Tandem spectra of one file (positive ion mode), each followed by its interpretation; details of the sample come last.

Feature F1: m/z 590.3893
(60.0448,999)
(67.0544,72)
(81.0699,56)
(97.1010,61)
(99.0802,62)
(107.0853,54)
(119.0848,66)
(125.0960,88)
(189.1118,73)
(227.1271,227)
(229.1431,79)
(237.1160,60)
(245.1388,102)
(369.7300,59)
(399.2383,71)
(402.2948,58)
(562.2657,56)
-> By mass alone: 125.0960 C8H13O+, 67.0544 C5H7+, 60.0448 C2H6NO+. RT = 4.5 min

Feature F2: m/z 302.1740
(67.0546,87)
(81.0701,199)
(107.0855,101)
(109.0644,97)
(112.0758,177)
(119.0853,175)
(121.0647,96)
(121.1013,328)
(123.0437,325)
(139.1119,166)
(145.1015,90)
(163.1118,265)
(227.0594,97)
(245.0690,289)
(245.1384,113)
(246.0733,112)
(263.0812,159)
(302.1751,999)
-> Tentative composition C18H24NO3+. This scan alone may not settle the call. Estimated probability 0.73. RT = 4.6 min

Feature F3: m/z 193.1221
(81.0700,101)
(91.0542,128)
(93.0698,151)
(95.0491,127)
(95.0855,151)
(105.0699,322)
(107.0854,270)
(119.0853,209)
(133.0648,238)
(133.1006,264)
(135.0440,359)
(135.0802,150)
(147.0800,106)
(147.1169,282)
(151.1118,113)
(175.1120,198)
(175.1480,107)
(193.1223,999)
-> Peaks explained: 147.1169 C11H15+, 135.0440 C8H7O2+, 133.1006 C10H13+, 133.0648 C9H9O+, 107.0854 C8H11+, 105.0699 C8H9+. [M+H-H2O]+ of C12H18O3; a weak lead is Jasmonic acid, CCC=CCC1C(=O)CCC1CC(=O)O or something close to it. Estimated probability 0.64. RT = 4.5 min.
Possible structures for C12H18O3 [M+H-H2O]+ (probability): Jasmonic acid, CCC=CCC1C(=O)CCC1CC(=O)O, p=0.19; other, p=0.81

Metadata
Organism or sample type: Homo sapiens
Acquired on: Q Exactive
Study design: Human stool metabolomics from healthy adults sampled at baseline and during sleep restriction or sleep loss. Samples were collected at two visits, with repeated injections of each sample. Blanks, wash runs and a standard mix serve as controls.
Sample metadata: method: C18 reverse phase, positive mode, Q Exactive; material: stool; treatment: baseline (normal sleep); extract: ethanol-water (9:1); time: visit 1
Dataset: ONR Primary - Stool
MassIVE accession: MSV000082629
